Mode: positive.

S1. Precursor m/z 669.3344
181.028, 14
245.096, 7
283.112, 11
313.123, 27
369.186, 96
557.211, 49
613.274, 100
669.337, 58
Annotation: Ranked ion formulas (unconfirmed): C41H46N2NaO5+ 0.17. Eluted at 32.4 min.

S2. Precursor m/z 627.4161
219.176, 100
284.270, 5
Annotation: Ion formula probably C34H59O10+. Eluted at 34.2 min.
Peak formulas, by exact mass: m/z 219.176 C15H23O+

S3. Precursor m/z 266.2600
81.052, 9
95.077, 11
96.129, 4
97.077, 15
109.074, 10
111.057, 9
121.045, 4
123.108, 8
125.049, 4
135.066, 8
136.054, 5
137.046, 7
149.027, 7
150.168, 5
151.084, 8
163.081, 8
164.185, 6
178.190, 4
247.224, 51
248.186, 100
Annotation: Fragments with one fitting formula: 97.077 C5H9N2+. Eluted at 35.0 min.

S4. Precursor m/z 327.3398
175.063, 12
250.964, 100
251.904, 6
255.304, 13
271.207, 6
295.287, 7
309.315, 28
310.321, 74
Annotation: Composition C20H43N2O+; not identified further. A better scan would help confirm this. Some main peaks are unassigned, so the spectrum may be mixed. Eluted at 35.5 min.

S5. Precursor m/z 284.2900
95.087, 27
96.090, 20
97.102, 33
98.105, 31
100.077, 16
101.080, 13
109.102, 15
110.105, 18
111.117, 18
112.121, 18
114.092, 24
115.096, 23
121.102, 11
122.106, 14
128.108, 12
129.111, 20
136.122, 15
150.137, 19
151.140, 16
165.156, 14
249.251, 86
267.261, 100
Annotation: No annotation. Eluted at 35.0 min.

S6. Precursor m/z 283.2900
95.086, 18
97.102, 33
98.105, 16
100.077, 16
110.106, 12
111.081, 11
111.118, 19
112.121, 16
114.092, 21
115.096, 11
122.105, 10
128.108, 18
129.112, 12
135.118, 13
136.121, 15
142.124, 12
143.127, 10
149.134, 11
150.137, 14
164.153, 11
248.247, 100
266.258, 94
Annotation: Not annotated. Eluted at 37.1 min.

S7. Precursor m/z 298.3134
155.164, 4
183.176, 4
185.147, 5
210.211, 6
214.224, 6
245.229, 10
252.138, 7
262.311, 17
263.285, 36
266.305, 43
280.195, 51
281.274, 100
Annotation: Composition C19H40NO+; not identified further. Some main peaks are unassigned, so the spectrum may be mixed. Eluted at 36.9 min.

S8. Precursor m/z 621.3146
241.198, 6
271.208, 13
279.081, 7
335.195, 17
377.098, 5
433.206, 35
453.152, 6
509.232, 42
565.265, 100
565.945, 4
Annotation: Composition C33H51O7P2+; not identified further. A better scan would help confirm this. Eluted at 32.2 min.

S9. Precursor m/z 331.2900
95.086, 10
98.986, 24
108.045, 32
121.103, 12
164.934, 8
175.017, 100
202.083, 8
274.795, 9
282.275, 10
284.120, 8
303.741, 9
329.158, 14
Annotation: Fragments with one fitting formula: 121.103 C9H13+, 108.045 C6H6NO+, 95.086 C7H11+. Eluted at 33.3 min.

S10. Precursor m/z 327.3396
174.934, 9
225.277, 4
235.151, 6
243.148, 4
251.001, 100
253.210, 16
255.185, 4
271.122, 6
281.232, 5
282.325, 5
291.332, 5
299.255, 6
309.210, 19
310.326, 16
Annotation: Composition C20H43N2O+; not identified further. A better scan would help confirm this. Some main peaks are unassigned, so the spectrum may be mixed. Eluted at 34.4 min.

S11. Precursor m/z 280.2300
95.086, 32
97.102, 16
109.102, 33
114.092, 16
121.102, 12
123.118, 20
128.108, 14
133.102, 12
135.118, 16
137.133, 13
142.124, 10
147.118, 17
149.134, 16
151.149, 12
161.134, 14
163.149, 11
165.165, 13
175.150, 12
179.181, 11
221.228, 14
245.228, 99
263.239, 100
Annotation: Fragments with one fitting formula: 165.165 C12H21+, 163.149 C12H19+, 161.134 C12H17+, 151.149 C11H19+, 149.134 C11H17+, 147.118 C11H15+, 142.124 C8H16NO+, 137.133 C10H17+, 135.118 C10H15+, 133.102 C10H13+, 128.108 C7H14NO+, 123.118 C9H15+, 114.092 C6H12NO+. Eluted at 33.3 min.

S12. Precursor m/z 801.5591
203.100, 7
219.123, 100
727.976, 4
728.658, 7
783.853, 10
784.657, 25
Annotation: Ion C48H73N4O6+, likely [M+NH4]+ of C48H69N3O6; structure open. Likely class: Benzene and substituted derivatives. This ion alone may not settle the call. Eluted at 36.2 min.

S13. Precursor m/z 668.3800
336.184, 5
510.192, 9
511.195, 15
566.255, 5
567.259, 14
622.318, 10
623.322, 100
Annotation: Ranked ion formulas (unconfirmed): C36H55NNaO9+ 0.12; C31H59NO12P+ 0.10. Neutral losses: C2H7N to 623.322. Eluted at 36.9 min.

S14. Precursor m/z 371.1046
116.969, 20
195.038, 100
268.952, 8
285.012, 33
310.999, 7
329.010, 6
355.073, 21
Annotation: Reads as siloxane background ion. A better scan would help confirm this. Eluted at 35.3 min.

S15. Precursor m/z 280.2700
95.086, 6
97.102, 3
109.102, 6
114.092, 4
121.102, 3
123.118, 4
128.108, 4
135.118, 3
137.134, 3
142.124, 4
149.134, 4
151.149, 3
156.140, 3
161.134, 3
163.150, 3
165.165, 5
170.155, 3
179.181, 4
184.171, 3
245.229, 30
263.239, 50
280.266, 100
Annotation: Unknown. Eluted at 35.3 min.

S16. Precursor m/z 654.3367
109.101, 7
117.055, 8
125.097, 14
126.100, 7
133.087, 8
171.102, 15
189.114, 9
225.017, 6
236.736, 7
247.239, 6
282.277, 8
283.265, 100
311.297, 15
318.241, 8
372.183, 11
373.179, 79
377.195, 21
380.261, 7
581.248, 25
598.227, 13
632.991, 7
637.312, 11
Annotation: Fragments with one fitting formula: 125.097 C8H13O+, 117.055 C5H9O3+. Eluted at 34.7 min.

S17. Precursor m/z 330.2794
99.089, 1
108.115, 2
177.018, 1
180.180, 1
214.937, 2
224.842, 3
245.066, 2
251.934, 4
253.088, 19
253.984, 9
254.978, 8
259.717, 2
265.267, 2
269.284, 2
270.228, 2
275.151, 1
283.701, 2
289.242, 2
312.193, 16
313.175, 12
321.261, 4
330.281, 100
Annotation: Ion formula probably C20H37NNaO+. This ion alone may not settle the call. Eluted at 35.3 min.

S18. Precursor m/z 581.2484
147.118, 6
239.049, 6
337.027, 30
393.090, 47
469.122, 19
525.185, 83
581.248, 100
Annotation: Neutral losses: C4H8 to 525.185. Fragments with one fitting formula: 147.118 C11H15+. Eluted at 33.4 min.

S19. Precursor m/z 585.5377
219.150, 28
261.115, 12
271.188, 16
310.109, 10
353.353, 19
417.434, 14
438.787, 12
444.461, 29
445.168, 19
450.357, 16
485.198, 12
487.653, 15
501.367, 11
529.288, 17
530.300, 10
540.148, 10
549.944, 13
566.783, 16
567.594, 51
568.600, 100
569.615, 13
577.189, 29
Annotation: Composition C36H70N2NaO2+; not identified further. This ion alone may not settle the call. Some main peaks are unassigned, so the spectrum may be mixed. Eluted at 33.9 min.

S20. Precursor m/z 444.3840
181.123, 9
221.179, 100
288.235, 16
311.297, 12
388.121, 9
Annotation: Ranked ion formulas (unconfirmed): C24H50N3O4+ 0.14. Eluted at 37.2 min.

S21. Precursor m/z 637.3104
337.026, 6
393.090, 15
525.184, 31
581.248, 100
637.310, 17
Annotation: Ranked ion formulas (unconfirmed): C27H50NaO15+ 0.72. If right, neutral C27H50O15, [M+Na]+. Assuming C27H50NaO15+: main product ions: 581.248 C23H42NaO15+, 525.184 C19H34NaO15+, 393.090 C11H21O15+, 337.026 C7H13O15+. Neutral losses: C4H8 to 581.248. Eluted at 34.4 min.

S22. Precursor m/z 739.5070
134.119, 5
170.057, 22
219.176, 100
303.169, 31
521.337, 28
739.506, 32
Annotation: Ranked ion formulas (unconfirmed): C42H67N4O7+ 0.16. Fragments with one fitting formula: 170.057 C6H8N3O3+, 134.119 C6H16NO2+. Eluted at 35.4 min.

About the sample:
Sample origin: Mus musculus
Instrument: LTQ Orbitrap Velos
Preparation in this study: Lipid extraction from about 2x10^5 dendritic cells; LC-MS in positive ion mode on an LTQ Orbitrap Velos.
Sample metadata: time: 0 h; method: lipidomics, positive mode, LTQ Orbitrap Velos; material: dendritic cells; treatment: untreated
Study: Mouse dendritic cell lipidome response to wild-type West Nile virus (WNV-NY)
